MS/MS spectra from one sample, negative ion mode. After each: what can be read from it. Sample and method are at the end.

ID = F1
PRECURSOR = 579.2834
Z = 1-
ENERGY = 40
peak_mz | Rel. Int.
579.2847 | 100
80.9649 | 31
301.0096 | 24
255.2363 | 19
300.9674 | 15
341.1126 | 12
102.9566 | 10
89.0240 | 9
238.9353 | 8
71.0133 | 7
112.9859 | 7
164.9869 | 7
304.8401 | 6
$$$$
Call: No confident match or formula. Observed at 552 s.

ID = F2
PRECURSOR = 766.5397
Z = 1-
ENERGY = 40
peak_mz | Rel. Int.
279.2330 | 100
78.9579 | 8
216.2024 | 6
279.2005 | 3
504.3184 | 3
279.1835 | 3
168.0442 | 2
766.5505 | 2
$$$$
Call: The ion is C43H77NO8P-. A better scan would help confirm this. Observed at 552 s.

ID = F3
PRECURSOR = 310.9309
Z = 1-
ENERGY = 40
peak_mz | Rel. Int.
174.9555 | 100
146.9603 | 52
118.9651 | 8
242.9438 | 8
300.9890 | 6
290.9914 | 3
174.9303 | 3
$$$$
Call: Reads as inorganic or metal-containing ion. Estimated probability 0.80. Observed at 551 s.

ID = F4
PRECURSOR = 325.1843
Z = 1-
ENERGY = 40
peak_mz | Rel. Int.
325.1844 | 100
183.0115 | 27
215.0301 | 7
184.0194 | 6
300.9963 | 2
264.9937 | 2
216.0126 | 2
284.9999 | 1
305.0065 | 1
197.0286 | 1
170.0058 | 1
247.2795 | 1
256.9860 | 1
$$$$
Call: Ranked ion formulas (unconfirmed): C18H29O3S-, score 0.10. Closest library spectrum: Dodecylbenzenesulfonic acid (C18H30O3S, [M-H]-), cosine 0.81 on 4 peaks; too weak to name it. Observed at 551 s.

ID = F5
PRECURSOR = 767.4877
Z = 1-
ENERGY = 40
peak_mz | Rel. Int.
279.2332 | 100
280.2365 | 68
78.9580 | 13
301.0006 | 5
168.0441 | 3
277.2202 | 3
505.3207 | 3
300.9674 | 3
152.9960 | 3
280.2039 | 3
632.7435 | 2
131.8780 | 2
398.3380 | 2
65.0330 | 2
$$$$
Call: The ion is C42H72O10P-. The spectrum may be mixed. Observed at 554 s.

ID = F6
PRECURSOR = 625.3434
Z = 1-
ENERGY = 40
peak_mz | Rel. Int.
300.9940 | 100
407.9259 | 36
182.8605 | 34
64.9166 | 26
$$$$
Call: Tentative composition C29H53O14-. A better scan would help confirm this. Some main peaks are unassigned, so the spectrum may be mixed. Observed at 552 s.

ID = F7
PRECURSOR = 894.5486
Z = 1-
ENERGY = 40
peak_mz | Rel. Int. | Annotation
112.9844 | 100 | C2H2NaO4-
300.9847 | 38 | 
159.0779 | 14 | C9H12NaO-
110.9236 | 13 | 
$$$$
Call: Tentative composition C46H82NNaO12P-. This ion alone may not settle the call. Estimated probability 0.76. Observed at 551 s.

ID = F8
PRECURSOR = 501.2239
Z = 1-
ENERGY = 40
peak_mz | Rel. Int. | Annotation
152.9948 | 100 | 
433.2375 | 49 | 
78.9580 | 39 | O3P-
300.9817 | 26 | 
487.3451 | 7 | 
92.9272 | 6 | 
389.1554 | 5 | 
313.7054 | 5 | 
80.0136 | 5 | 
68.9598 | 4 | 
$$$$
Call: Likely the lipid LPA 18:2 (C21H39O7P, [M-H+HCOONa]-). This ion alone may not settle the call. Estimated probability 0.71. Observed at 550 s.

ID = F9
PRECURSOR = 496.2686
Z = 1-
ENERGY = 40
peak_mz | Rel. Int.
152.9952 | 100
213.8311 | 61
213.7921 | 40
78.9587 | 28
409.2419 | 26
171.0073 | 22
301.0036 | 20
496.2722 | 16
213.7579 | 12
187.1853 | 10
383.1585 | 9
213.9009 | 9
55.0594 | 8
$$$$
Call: A weak lead: LPS 16:0, C22H44NO9P, [M-H]-. Observed at 550 s.

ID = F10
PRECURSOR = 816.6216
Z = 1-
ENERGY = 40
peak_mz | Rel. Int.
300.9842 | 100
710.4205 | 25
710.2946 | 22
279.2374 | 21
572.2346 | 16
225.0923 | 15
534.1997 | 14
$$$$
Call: Tentative composition C45H86NO11-. This ion alone may not settle the call. Observed at 551 s.

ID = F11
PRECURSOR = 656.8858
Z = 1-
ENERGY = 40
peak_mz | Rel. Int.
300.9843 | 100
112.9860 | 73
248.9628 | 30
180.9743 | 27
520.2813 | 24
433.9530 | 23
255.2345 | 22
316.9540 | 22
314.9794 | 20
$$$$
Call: Reads as inorganic or metal-containing ion. Estimated probability 0.80. Observed at 549 s.

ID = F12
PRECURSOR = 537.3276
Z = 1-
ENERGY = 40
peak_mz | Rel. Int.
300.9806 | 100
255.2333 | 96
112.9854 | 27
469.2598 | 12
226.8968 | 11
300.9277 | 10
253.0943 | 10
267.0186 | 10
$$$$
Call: Tentative composition C26H49O11-. A better scan would help confirm this. Some main peaks are unassigned, so the spectrum may be mixed. Observed at 550 s.

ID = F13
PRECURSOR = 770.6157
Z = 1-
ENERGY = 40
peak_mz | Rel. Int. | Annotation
59.0127 | 100 | C2H3O2-
279.2327 | 75 | 
89.0233 | 48 | C3H5O3-
280.2357 | 47 | 
71.0127 | 43 | C3H3O2-
300.9696 | 29 | 
119.0343 | 28 | C4H7O4-
101.0234 | 27 | C4H5O3-
590.5589 | 24 | 
301.0130 | 24 | 
179.0572 | 19 | C9H9NO3-•
281.2489 | 15 | 
608.5742 | 13 | C42H74NO-
113.0235 | 12 | C5H5O3-
710.5197 | 11 | 
282.2542 | 11 | 
281.2876 | 10 | 
710.3846 | 9 | 
85.0285 | 9 | C4H5O2-
152.9955 | 9 | 
78.9585 | 8 | 
502.8130 | 6 | 
604.1158 | 6 | 
280.2685 | 5 | 
268.1991 | 5 | 
$$$$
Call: Likely the lipid HexCer 38:1;O3 (C44H85NO9, [M-H]-). Estimated probability 0.87. Observed at 550 s.

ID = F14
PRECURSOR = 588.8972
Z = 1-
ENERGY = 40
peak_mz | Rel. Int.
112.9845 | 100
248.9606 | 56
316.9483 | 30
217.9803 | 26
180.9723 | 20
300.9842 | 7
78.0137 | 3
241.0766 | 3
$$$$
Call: Reads as inorganic or metal-containing ion. Estimated probability 0.80. Observed at 553 s.

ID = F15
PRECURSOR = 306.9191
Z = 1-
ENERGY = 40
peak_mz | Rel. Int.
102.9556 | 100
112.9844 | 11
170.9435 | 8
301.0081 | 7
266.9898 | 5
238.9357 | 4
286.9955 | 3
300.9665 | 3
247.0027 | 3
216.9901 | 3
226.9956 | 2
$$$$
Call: Reads as inorganic or metal-containing ion. Estimated probability 0.80. Observed at 549 s.

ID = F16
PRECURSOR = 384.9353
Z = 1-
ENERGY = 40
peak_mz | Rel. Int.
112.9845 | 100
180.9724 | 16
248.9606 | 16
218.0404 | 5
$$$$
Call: Likely salt cluster ion: C6O6F9Na2-. Estimated probability 0.96. Observed at 553 s.

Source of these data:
Species: Triticum aestivum
MS platform: Thermo Q Exactive HF-X Orbitrap
Run details: strain: Zhengmai 7698; material: grain; extract: 80% methanol; method: negative polarity, C18; cultivar: ZM7698; chromatography: Reversed phase; Thermo Hypersil GOLD C18 (100 x 2.1mm, 1.9um)
Project: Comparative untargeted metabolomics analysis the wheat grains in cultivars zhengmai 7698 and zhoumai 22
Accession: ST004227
